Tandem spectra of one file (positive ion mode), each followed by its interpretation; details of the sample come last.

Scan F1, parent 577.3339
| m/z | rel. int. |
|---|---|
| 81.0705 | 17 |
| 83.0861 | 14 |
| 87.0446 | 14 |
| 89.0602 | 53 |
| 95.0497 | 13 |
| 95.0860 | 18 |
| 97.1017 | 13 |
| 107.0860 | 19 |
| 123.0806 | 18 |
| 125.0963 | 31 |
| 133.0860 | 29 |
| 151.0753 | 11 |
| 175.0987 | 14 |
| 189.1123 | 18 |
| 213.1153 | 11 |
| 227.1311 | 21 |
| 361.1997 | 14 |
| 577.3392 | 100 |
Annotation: Tentative composition C30H50NaO9+. Another ion of the same compound would help confirm this. Confidence 0.54. Eluted at 248 s.
Annotated peaks: 81.0705: C6H9+ | 83.0861: C6H11+ | 87.0446: C4H7O2+ | 89.0602: C4H9O2+ | 95.0497: C6H7O+ | 95.0860: C7H11+ | 97.1017: C7H13+ | 107.0860: C8H11+ | 151.0753: C9H11O2+ | 189.1123: C9H17O4+ | 361.1997: C19H30NaO5+ | 577.3392: C30H50NaO9+ (precursor)

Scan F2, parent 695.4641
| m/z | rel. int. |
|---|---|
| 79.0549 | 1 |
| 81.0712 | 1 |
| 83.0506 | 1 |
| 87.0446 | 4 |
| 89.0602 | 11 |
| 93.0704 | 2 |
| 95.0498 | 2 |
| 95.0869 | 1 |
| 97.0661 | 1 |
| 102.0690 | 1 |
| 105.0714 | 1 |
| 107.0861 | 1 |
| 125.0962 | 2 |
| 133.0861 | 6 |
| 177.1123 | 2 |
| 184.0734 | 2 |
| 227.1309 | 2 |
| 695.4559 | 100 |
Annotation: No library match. Formula: undetermined. Fragments with one fitting formula: 107.0861 C8H11+, 95.0498 C6H7O+, 93.0704 C7H9+, 89.0602 C4H9O2+, 87.0446 C4H7O2+, 79.0549 C6H7+. Commonly read as 89.0602 (polyethylene glycol unit), though other structures fit. Eluted at 249 s.

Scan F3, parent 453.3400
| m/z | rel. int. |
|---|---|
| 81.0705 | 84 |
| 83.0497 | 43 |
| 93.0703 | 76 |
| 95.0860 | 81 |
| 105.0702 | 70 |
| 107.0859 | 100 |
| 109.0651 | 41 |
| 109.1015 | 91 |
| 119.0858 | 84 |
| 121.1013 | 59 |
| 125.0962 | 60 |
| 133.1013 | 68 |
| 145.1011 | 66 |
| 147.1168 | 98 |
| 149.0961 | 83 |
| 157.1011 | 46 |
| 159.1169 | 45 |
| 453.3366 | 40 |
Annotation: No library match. Tentative formulas, best first: C27H49O3S+ (96% of fragment height); C23H49O8+ (96% of fragment height). Top candidate: [M+H]+ of C27H48O3S. Under C27H49O3S+: peaks explained: 159.1169 C12H15+, 157.1011 C12H13+, 149.0961 C10H13O+, 147.1168 C11H15+, 145.1011 C11H13+, 121.1013 C9H13+, 119.0858 C9H11+, 109.1015 C8H13+, 109.0651 C7H9O+, 107.0859 C8H11+, 105.0702 C8H9+, 95.0860 C7H11+, 93.0703 C7H9+, 83.0497 C5H7O+, 81.0705 C6H9+. Eluted at 250 s.

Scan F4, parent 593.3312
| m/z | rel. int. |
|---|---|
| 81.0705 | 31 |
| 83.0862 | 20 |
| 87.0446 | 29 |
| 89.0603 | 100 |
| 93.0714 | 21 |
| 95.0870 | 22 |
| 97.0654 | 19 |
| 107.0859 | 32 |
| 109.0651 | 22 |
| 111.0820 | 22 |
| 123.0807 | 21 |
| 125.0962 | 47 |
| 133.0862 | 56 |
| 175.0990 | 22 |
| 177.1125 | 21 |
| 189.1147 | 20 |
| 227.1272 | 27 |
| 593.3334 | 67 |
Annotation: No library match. Formula: undetermined. Fragments with one fitting formula: 109.0651 C7H9O+, 107.0859 C8H11+, 97.0654 C6H9O+, 89.0603 C4H9O2+, 87.0446 C4H7O2+, 83.0862 C6H11+, 81.0705 C6H9+. Commonly read as 89.0603 (polyethylene glycol unit), though other structures fit. Eluted at 254 s.

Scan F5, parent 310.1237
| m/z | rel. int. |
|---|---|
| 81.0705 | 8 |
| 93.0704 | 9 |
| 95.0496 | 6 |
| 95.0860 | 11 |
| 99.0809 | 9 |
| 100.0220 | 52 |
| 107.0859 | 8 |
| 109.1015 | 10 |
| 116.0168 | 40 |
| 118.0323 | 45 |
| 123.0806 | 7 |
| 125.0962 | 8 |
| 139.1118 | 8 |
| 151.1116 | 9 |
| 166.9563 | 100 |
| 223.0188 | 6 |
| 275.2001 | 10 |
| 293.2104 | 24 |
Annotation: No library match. Formula: undetermined. Fragments with one fitting formula: 109.1015 C8H13+, 107.0859 C8H11+, 99.0809 C6H11O+, 95.0860 C7H11+, 95.0496 C6H7O+, 93.0704 C7H9+, 81.0705 C6H9+. Eluted at 253 s.

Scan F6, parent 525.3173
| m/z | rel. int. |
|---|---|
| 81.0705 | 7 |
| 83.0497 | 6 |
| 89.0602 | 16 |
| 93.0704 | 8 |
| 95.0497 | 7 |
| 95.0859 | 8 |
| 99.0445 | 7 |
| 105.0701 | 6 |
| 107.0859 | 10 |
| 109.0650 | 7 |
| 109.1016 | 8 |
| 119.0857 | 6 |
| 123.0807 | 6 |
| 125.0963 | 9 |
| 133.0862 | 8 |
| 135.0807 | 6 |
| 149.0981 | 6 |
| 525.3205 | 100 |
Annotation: Tentative composition C30H46NaO6+. Another ion of the same compound would help confirm this. Confidence 0.77. Eluted at 251 s.
Annotated peaks: 81.0705: C6H9+ | 83.0497: C5H7O+ | 93.0704: C7H9+ | 95.0497: C6H7O+ | 95.0859: C7H11+ | 99.0445: C5H7O2+ | 105.0701: C8H9+ | 107.0859: C8H11+ | 109.0650: C7H9O+ | 109.1016: C8H13+ | 119.0857: C9H11+ | 525.3205: C30H46NaO6+ (precursor)

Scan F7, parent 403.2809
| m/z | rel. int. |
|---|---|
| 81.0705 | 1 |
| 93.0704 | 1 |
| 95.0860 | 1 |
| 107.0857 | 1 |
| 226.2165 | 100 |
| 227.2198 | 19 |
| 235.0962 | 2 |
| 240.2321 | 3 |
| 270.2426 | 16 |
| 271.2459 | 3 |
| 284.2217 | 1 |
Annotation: Tentative composition C20H39N2O6+. Confidence 0.67. Eluted at 254 s.
Annotated peaks: 226.2165: C14H28NO+ (C6H11NO5 lost) | 270.2426: C16H32NO2+ (C4H7NO4 lost)
Chance of each structure for C20H38N2O6 [M+H]+: 28% CCCCCCCCCCCC(=O)N(CCO)CCN(CC(=O)O)CC(=O)O | 10% CCCCCCCCCCCC(=O)NCCN(CCOCC(=O)O)CC(=O)O | 62% other

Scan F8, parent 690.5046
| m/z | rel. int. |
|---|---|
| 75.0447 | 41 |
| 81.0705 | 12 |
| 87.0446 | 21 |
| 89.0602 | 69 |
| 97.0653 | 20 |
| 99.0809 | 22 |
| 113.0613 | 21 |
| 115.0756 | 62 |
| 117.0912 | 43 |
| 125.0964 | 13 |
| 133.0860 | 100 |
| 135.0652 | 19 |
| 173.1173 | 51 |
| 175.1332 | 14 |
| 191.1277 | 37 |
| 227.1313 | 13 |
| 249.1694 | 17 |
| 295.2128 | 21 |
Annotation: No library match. Tentative formulas, best first: C37H73NO8P+ (92% of fragment height). Top candidate: [M+H]+ of C37H72NO8P. Under C37H73NO8P+: peaks explained: 249.1694 C12H25O5+, 191.1277 C9H19O4+, 175.1332 C9H19O3+, 173.1173 C9H17O3+, 117.0912 C6H13O2+, 115.0756 C6H11O2+, 99.0809 C6H11O+, 97.0653 C6H9O+, 87.0446 C4H7O2+, 81.0705 C6H9+, 75.0447 C3H7O2+. Eluted at 251 s.

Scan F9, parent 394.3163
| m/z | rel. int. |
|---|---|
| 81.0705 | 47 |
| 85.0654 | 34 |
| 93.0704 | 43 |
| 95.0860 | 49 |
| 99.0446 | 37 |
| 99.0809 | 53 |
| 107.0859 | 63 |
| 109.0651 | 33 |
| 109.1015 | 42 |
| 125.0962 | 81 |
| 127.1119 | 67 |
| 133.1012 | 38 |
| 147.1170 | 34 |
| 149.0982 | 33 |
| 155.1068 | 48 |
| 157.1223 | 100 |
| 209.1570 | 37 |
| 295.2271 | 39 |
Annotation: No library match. Tentative formulas, best first: C20H44NO6+ (91% of fragment height). Under C20H44NO6+: main product ions: 295.2271 C18H31O3+, 157.1223 C9H17O2+, 155.1068 C9H15O2+, 147.1170 C11H15+, 127.1119 C8H15O+, 109.1015 C8H13+, 109.0651 C7H9O+, 107.0859 C8H11+, 99.0809 C6H11O+, 99.0446 C5H7O2+, 95.0860 C7H11+, 93.0704 C7H9+, 85.0654 C5H9O+, 81.0705 C6H9+. Eluted at 252 s.

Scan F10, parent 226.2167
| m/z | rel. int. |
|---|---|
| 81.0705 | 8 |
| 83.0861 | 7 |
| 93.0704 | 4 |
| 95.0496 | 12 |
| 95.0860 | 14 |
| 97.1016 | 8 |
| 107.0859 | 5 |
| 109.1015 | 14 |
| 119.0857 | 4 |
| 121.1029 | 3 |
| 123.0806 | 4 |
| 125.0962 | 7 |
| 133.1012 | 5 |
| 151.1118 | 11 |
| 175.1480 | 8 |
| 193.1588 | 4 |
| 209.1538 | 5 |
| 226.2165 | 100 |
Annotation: Tentative composition C14H28NO+. This scan alone may not settle the call. Confidence 0.81. Eluted at 253 s.
Annotated peaks: 81.0705: C6H9+ (C8H19NO lost) | 83.0861: C6H11+ (C8H17NO lost) | 93.0704: C7H9+ (C7H19NO lost) | 95.0496: C6H7O+ (C8H21N lost) | 95.0860: C7H11+ (C7H17NO lost) | 97.1016: C7H13+ (C7H15NO lost) | 107.0859: C8H11+ (C6H17NO lost) | 109.1015: C8H13+ (C6H15NO lost) | 119.0857: C9H11+ (C5H17NO lost) | 226.2165: C14H28NO+ (precursor)

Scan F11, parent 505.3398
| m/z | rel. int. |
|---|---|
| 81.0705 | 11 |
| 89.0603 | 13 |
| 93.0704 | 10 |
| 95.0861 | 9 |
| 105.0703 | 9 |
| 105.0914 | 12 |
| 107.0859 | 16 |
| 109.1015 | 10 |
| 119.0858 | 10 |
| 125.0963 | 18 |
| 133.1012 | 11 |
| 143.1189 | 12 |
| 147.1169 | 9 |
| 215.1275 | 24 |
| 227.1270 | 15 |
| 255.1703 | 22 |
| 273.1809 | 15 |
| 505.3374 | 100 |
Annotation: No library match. Formula: undetermined. Fragments with one fitting formula: 147.1169 C11H15+, 143.1189 C7H15N2O+, 119.0858 C9H11+, 109.1015 C8H13+, 107.0859 C8H11+, 105.0914 C5H13O2+, 105.0703 C8H9+, 95.0861 C7H11+, 93.0704 C7H9+, 89.0603 C4H9O2+, 81.0705 C6H9+. Commonly read as 89.0603 (polyethylene glycol unit), though other structures fit. Eluted at 254 s.

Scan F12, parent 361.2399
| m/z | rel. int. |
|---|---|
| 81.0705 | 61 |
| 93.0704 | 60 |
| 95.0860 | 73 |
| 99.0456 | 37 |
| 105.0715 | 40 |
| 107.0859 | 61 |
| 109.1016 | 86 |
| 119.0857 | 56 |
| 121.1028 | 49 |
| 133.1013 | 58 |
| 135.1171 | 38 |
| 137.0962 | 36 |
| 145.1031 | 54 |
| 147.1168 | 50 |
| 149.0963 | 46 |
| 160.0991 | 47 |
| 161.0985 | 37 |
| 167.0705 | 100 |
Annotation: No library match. Formula: undetermined. Fragments with one fitting formula: 149.0963 C10H13O+, 147.1168 C11H15+, 137.0962 C9H13O+, 135.1171 C10H15+, 119.0857 C9H11+, 109.1016 C8H13+, 107.0859 C8H11+, 95.0860 C7H11+, 93.0704 C7H9+, 81.0705 C6H9+. Eluted at 253 s.

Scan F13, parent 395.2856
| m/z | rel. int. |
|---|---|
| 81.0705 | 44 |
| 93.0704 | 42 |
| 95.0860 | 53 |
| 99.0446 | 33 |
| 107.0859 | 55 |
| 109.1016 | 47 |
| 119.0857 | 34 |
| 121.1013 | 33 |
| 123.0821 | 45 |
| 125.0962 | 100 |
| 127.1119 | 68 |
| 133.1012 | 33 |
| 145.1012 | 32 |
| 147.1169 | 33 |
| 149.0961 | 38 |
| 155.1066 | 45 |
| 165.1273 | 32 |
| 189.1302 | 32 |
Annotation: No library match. Formula: undetermined. Fragments with one fitting formula: 147.1169 C11H15+, 145.1012 C11H13+, 127.1119 C8H15O+, 121.1013 C9H13+, 119.0857 C9H11+, 109.1016 C8H13+, 107.0859 C8H11+, 99.0446 C5H7O2+, 95.0860 C7H11+, 93.0704 C7H9+, 81.0705 C6H9+. Eluted at 249 s.

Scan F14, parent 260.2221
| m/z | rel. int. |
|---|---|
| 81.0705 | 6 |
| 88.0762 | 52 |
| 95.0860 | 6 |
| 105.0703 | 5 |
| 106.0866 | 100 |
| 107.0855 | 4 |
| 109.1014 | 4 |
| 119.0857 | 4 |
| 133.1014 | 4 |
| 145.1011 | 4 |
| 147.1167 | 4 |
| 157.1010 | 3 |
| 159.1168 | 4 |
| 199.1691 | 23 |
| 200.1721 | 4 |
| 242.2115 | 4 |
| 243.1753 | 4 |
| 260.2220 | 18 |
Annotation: [M+H]+ of C14H29NO3, probably N,N-bis(2-hydroxyethyl)decanamide, CCCCCCCCCC(=O)N(CCO)CCO. Confidence 0.72. Eluted at 252 s.
Annotated peaks: 81.0705: C6H9+ (C8H21NO3 lost) | 88.0762: C4H10NO+ (C10H20O2 lost) | 95.0860: C7H11+ (C7H19NO3 lost) | 105.0703: C8H9+ (C6H21NO3 lost) | 106.0866: C4H12NO2+ (piece *N(CCO)CCO) | 199.1691: C12H23O2+ (C2H7NO lost) | 260.2220: C14H30NO3+ (precursor)
Chance of each structure for C14H29NO3 [M+H]+: 72% N,N-bis(2-hydroxyethyl)decanamide, CCCCCCCCCC(=O)N(CCO)CCO | 28% other

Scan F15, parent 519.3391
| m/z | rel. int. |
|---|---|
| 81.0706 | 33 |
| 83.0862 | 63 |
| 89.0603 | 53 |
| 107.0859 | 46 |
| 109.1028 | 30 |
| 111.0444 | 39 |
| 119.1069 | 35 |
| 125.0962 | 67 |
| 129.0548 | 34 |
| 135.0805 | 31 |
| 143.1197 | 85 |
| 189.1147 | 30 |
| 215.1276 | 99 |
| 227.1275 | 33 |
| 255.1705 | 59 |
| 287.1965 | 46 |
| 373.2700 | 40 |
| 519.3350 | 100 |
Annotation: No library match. Formula: undetermined. Fragments with one fitting formula: 129.0548 C6H9O3+, 119.1069 C6H15O2+, 111.0444 C6H7O2+, 107.0859 C8H11+, 89.0603 C4H9O2+, 83.0862 C6H11+, 81.0706 C6H9+. Commonly read as 89.0603 (polyethylene glycol unit), though other structures fit. Eluted at 254 s.

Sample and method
Listed for the study as a whole: Homo sapiens, environmental samples
Instrument: Orbitrap (Q-Exactive)
Study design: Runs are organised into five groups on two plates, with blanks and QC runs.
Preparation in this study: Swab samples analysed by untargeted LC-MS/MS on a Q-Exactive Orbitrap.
Material: swab
Accession: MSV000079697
